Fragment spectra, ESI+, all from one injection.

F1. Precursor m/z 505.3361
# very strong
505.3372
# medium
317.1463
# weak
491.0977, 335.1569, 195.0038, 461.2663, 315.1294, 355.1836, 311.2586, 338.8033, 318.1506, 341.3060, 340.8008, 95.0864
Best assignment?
By mass alone: 95.0864 C7H11+. No confident formula. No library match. Eluted at 32.7 min.

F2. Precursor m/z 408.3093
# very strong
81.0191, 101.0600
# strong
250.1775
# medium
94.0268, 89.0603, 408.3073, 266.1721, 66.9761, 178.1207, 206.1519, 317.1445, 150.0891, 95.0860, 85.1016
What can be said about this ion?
Best ion formula, uncertain: C24H42NO4+. Another ion of the same compound would help confirm this. Confidence 0.52. Eluted at 32.7 min.
Annotated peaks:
81.0191 CH5O4+
85.1016 C6H13+
95.0860 C7H11+
101.0600 C5H9O2+
408.3073 C24H42NO4+ (precursor)

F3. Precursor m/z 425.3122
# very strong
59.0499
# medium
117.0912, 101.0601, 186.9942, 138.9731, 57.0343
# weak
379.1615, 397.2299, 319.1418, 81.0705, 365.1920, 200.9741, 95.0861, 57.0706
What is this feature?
Likely PPG (7), CC(O)COC(C)COC(C)COC(C)COC(C)COC(C)COC(C)CO or a close isomer (C21H44O8, [M+H]+). Likely class: Organooxygen compounds. Confidence 0.85. Eluted at 32.7 min.
Ranked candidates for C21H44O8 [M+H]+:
PPG (7), CC(O)COC(C)COC(C)COC(C)COC(C)COC(C)COC(C)CO: 25%
CC(O)COCC(C)OCC(C)OCC(C)OCC(C)OCC(C)OCC(C)O: 6%
not listed: 69%
Annotated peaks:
57.0343 C3H5O+
57.0706 C4H9+
59.0499 C3H7O+
81.0705 C6H9+
95.0861 C7H11+
101.0601 C5H9O2+
117.0912 C6H13O2+

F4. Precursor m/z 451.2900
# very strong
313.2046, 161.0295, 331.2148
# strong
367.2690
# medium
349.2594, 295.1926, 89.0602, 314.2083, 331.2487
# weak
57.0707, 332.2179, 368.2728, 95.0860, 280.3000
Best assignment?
By mass alone: 95.0860 C7H11+, 89.0602 C4H9O2+. No confident formula. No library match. Eluted at 32.7 min.

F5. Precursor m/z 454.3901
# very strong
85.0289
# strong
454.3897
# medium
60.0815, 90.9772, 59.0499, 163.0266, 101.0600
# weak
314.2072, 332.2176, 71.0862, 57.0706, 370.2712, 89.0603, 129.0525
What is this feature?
Best ion formula, uncertain: C27H52NO4+. Confidence 0.61. Eluted at 32.7 min.
Annotated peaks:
57.0706 C4H9+
59.0499 C3H7O+
60.0815 C3H10N+
71.0862 C5H11+
85.0289 C4H5O2+
101.0600 C5H9O2+
454.3897 C27H52NO4+ (precursor)

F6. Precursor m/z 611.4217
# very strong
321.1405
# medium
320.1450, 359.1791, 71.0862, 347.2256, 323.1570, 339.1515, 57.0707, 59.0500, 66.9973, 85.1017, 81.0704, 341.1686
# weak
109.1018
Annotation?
By mass alone: 109.1018 C8H13+, 85.1017 C6H13+, 81.0704 C6H9+, 71.0862 C5H11+. No confident formula. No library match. Eluted at 32.7 min.

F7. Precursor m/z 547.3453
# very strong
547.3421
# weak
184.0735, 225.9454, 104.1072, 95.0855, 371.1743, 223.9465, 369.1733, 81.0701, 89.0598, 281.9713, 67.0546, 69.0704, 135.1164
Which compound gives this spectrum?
By mass alone: 104.1072 C5H14NO+, 95.0855 C7H11+, 89.0598 C4H9O2+, 81.0701 C6H9+, 69.0704 C5H9+, 67.0546 C5H7+. Commonly read as 104.1072 (choline), 89.0598 (polyethylene glycol unit), though other structures fit. No confident formula. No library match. Eluted at 32.7 min.

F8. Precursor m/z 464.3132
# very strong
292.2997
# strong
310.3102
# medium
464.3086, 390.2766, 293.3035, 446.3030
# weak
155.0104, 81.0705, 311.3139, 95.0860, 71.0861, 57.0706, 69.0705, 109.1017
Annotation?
Composition C23H47NO6P+; not identified further. Eluted at 32.8 min.

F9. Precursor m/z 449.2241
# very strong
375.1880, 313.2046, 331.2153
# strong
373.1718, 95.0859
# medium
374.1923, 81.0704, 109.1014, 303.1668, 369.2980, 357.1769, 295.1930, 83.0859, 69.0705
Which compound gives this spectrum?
Mass differences fit C2H5NO2 to 374.1923, C6H10O4 to 303.1668. By mass alone: 109.1014 C8H13+, 95.0859 C7H11+, 83.0859 C6H11+, 81.0704 C6H9+, 69.0705 C5H9+. No confident formula. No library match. Eluted at 32.7 min.

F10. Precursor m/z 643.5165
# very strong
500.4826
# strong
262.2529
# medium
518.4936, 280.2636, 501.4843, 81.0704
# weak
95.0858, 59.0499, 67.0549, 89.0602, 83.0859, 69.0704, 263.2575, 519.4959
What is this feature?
Tentatively CCCCCCCCCC=CCCC=CC(O)C(COP(=O)(O)CCN)NC(=O)CCCCCCCCCCCCCCC or a related isomer (C36H71N2O5P, [M+H]+). Likely class: Sphingolipids. Confidence 0.52. Eluted at 32.8 min.
Ranked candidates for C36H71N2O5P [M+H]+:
CCCCCCCCCC=CCCC=CC(O)C(COP(=O)(O)CCN)NC(=O)CCCCCCCCCCCCCCC: 38%
not listed: 62%
Annotated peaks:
59.0499 C3H7O+
67.0549 C5H7+
81.0704 C6H9+
83.0859 C6H11+
95.0858 C7H11+
262.2529 C18H32N+
280.2636 C18H34NO+
500.4826 C34H62NO+ (loss of C2H10NO4P)
518.4936 C34H64NO2+ (loss of C2H8NO3P)

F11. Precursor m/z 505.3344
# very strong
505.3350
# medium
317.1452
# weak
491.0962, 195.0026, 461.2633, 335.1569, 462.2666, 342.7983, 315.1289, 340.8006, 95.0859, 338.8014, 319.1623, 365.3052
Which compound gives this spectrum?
Composition C24H50NaO9+; not identified further. Another ion of the same compound would help confirm this. Eluted at 32.8 min.

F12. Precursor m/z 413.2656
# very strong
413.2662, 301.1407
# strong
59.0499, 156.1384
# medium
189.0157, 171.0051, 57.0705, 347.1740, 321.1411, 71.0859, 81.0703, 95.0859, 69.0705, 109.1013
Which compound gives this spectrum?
C24H38NaO4+; most likely C24H38O4 as [M+Na]+. No structure assigned. Likely class: Benzene and substituted derivatives. Confidence 0.78. Eluted at 32.8 min.
Ranked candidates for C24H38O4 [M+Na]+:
Dioctyl Phthalate, CCCCCCCCOC(=O)c1ccccc1C(=O)OCCCCCCCC: 26%
Diisooctyl phthalate, CC(C)CCCCCOC(=O)c1ccccc1C(=O)OCCCCCC(C)C: 19%
CCCCCCC(C)OC(=O)c1ccccc1C(=O)OC(C)CCCCCC: 7%
not listed: 48%
Annotated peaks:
57.0705 C4H9+
59.0499 C3H7O+
69.0705 C5H9+
71.0859 C5H11+
81.0703 C6H9+
95.0859 C7H11+
109.1013 C8H13+
189.0157 C8H6NaO4+
413.2662 C24H38NaO4+ (precursor)

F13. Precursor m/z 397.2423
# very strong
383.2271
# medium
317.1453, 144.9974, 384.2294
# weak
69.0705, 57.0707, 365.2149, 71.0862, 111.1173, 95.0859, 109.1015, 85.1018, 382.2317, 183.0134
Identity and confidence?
By mass alone: 111.1173 C8H15+, 109.1015 C8H13+, 95.0859 C7H11+, 85.1018 C6H13+, 71.0862 C5H11+, 69.0705 C5H9+. No confident formula. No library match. Eluted at 32.6 min.

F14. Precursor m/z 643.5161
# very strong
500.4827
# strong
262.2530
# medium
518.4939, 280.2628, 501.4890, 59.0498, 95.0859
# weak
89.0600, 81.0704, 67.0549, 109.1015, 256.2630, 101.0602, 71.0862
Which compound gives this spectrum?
Tentatively CCCCCCCCCC=CCCC=CC(O)C(COP(=O)(O)CCN)NC(=O)CCCCCCCCCCCCCCC or a related isomer (C36H71N2O5P, [M+H]+). Likely class: Sphingolipids. Confidence 0.52. Eluted at 32.7 min.
Ranked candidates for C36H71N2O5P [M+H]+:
CCCCCCCCCC=CCCC=CC(O)C(COP(=O)(O)CCN)NC(=O)CCCCCCCCCCCCCCC: 38%
not listed: 62%
Annotated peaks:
59.0498 C3H7O+
67.0549 C5H7+
81.0704 C6H9+
95.0859 C7H11+
109.1015 C8H13+
262.2530 C18H32N+
500.4827 C34H62NO+ (loss of C2H10NO4P)
518.4939 C34H64NO2+ (loss of C2H8NO3P)

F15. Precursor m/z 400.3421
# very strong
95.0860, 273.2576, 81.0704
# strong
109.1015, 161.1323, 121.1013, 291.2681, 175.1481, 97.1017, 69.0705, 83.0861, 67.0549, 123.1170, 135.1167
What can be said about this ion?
Tentatively the lipid MG 20:2 (C23H42O4, [M+NH4]+). Confidence 0.92. Eluted at 32.7 min.
Annotated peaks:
67.0549 C5H7+
69.0705 C5H9+
81.0704 C6H9+
83.0861 C6H11+
95.0860 C7H11+
97.1017 C7H13+
109.1015 C8H13+
121.1013 C9H13+
123.1170 C9H15+
135.1167 C10H15+
161.1323 C12H17+
175.1481 C13H19+
273.2576 C20H33+ (loss of C3H13NO4)

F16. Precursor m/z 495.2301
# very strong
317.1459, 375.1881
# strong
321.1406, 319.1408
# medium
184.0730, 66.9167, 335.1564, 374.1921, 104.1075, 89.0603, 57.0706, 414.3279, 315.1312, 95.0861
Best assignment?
By mass alone: 104.1075 C5H14NO+, 95.0861 C7H11+, 89.0603 C4H9O2+, 57.0706 C4H9+. Commonly read as 104.1075 (choline), 89.0603 (polyethylene glycol unit), though other structures fit. No confident formula. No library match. Eluted at 32.6 min.

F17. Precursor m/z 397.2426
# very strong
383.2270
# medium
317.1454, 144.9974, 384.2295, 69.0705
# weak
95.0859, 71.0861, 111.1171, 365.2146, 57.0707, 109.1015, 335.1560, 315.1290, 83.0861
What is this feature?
By mass alone: 111.1171 C8H15+, 109.1015 C8H13+, 95.0859 C7H11+, 83.0861 C6H11+, 71.0861 C5H11+, 69.0705 C5H9+. No confident formula. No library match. Eluted at 32.7 min.

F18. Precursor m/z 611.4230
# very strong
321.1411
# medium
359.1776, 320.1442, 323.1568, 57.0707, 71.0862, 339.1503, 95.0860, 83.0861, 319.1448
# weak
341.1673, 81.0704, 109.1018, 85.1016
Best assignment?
By mass alone: 109.1018 C8H13+, 95.0860 C7H11+, 85.1016 C6H13+, 83.0861 C6H11+, 81.0704 C6H9+, 71.0862 C5H11+. No confident formula. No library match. Eluted at 32.6 min.

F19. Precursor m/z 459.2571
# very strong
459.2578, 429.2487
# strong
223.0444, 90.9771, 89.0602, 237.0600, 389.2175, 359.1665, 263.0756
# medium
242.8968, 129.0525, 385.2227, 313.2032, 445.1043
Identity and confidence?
Mass differences fit CH2O to 429.2487. By mass alone: 89.0602 C4H9O2+. Commonly read as 89.0602 (polyethylene glycol unit), though other structures fit. No confident formula. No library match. Eluted at 32.8 min.

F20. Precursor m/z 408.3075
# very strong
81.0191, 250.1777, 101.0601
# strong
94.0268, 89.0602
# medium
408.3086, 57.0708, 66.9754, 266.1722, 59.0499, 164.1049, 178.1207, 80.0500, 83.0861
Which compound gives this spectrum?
By mass alone: 101.0601 C5H9O2+, 89.0602 C4H9O2+, 83.0861 C6H11+, 80.0500 C5H6N+. Commonly read as 89.0602 (polyethylene glycol unit), though other structures fit. No confident formula. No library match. Eluted at 32.8 min.

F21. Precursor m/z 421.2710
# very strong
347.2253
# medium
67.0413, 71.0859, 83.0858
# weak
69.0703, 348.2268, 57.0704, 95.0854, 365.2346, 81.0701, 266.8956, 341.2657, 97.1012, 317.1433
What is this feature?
Best ion formula, uncertain: C23H42KO4+. Another ion of the same compound would help confirm this. Eluted at 32.7 min.

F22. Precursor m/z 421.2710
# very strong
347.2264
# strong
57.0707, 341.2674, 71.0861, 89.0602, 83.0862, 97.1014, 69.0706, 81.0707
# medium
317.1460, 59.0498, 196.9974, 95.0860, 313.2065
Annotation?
By mass alone: 97.1014 C7H13+, 95.0860 C7H11+, 89.0602 C4H9O2+, 83.0862 C6H11+, 81.0707 C6H9+, 71.0861 C5H11+, 69.0706 C5H9+, 59.0498 C3H7O+. Commonly read as 89.0602 (polyethylene glycol unit), though other structures fit. No confident formula. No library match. Eluted at 32.6 min.

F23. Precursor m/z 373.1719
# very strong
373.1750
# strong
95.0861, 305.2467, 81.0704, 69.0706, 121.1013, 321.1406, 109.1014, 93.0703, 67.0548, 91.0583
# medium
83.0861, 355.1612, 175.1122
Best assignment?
By mass alone: 121.1013 C9H13+, 109.1014 C8H13+, 95.0861 C7H11+, 93.0703 C7H9+, 83.0861 C6H11+, 81.0704 C6H9+, 69.0706 C5H9+, 67.0548 C5H7+. No confident formula. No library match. Eluted at 32.8 min.

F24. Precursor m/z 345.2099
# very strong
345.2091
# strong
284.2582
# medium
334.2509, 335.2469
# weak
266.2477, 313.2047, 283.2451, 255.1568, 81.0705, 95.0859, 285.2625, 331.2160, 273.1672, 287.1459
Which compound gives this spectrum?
By mass alone: 95.0859 C7H11+, 81.0705 C6H9+. No confident formula. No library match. Eluted at 32.8 min.

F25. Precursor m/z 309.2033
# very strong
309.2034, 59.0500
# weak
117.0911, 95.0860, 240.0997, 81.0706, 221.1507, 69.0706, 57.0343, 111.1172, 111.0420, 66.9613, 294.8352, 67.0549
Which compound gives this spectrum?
C16H30NaO4+; most likely C16H30O4 as [M+Na]+. No structure assigned. Confidence 0.81. Eluted at 32.7 min.
Ranked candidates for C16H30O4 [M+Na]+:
3-butanoyloxydodecanoic acid, CCCCCCCCCC(CC(=O)O)OC(=O)CCC: 16%
CCCCCCCCCCC(OC(=O)CCC)C(=O)O (in silico): 3%
not listed: 81%
Annotated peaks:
57.0343 C3H5O+
59.0500 C3H7O+
67.0549 C5H7+
69.0706 C5H9+
81.0706 C6H9+
95.0860 C7H11+
111.0420 C4H8NaO2+ (loss of C12H22O2)
111.1172 C8H15+ (loss of C8H15NaO4)
117.0911 C6H13O2+ (loss of C10H17NaO2)
309.2034 C16H30NaO4+ (precursor)

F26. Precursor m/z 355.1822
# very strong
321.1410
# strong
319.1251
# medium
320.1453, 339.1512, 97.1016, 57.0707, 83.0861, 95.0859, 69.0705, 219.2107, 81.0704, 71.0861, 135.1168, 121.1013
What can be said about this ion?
Mass differences fit H2O + NH3 to 320.1453. By mass alone: 135.1168 C10H15+, 121.1013 C9H13+, 97.1016 C7H13+, 95.0859 C7H11+, 83.0861 C6H11+, 81.0704 C6H9+, 71.0861 C5H11+, 69.0705 C5H9+. No confident formula. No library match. Eluted at 32.6 min.

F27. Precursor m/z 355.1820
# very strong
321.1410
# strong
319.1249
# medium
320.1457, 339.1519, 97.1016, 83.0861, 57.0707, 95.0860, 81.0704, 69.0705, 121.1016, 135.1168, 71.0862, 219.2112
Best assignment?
Mass differences fit H2O + NH3 to 320.1457. By mass alone: 135.1168 C10H15+, 121.1016 C9H13+, 97.1016 C7H13+, 95.0860 C7H11+, 83.0861 C6H11+, 81.0704 C6H9+, 71.0862 C5H11+, 69.0705 C5H9+. No confident formula. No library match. Eluted at 32.8 min.

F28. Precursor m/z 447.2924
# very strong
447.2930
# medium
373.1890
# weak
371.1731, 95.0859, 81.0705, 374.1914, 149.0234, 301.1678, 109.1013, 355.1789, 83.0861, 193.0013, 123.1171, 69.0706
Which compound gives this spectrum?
Composition C21H44NaO8+; not identified further. Another ion of the same compound would help confirm this. Eluted at 32.7 min.

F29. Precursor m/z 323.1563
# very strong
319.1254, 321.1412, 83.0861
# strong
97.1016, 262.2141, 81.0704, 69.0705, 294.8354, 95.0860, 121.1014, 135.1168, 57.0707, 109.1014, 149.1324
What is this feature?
By mass alone: 135.1168 C10H15+, 121.1014 C9H13+, 109.1014 C8H13+, 97.1016 C7H13+, 95.0860 C7H11+, 83.0861 C6H11+, 81.0704 C6H9+, 69.0705 C5H9+. No confident formula. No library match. Eluted at 32.7 min.

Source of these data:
Species: Vulcanidas insolatus
Instrument: Q Exactive
Preparation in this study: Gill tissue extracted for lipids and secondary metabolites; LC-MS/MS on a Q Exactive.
Material: gill tissue
Study: Bathymodiolus comp
MassIVE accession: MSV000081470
